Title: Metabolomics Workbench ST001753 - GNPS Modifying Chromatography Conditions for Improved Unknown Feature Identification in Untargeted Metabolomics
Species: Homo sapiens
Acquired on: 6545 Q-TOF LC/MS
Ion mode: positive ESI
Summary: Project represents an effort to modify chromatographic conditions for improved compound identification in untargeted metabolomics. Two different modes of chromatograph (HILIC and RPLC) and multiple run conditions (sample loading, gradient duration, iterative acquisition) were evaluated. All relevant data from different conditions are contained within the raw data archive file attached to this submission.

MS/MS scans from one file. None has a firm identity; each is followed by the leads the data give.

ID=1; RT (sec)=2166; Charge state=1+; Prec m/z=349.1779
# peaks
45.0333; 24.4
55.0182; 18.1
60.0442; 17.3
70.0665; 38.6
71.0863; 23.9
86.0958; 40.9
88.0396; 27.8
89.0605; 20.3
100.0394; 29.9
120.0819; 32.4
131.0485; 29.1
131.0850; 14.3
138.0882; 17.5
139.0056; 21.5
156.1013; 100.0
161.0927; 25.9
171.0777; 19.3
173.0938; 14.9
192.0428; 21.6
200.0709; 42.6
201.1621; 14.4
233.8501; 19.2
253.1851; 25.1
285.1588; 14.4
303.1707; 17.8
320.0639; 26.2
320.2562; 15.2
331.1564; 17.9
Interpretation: Neutral losses: CH2O2 to 303.1707. By mass alone: 100.0394 C4H6NO2+, 88.0396 C3H6NO2+, 86.0958 C5H12N+. No formula scored well. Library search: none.

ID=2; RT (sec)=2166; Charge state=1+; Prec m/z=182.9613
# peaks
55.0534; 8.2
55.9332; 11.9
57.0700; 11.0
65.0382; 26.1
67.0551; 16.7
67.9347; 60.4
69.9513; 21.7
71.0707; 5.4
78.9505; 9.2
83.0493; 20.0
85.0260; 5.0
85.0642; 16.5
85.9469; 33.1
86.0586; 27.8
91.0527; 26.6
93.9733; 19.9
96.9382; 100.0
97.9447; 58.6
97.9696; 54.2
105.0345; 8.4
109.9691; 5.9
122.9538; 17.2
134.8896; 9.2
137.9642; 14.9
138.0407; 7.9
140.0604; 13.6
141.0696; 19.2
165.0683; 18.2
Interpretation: No formula scored well. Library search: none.

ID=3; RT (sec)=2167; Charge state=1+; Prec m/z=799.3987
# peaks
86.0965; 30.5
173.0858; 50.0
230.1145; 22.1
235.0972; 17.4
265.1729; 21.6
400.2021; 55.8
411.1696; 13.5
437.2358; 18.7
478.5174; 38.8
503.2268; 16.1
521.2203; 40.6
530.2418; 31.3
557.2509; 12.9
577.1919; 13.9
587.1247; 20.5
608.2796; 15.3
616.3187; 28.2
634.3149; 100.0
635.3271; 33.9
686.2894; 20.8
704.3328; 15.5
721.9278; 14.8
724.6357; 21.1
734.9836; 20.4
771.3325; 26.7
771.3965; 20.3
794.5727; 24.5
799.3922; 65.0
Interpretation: Possibly a dimer of the ion at 400.2021. By mass alone: 86.0965 C5H12N+. No formula scored well. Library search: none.
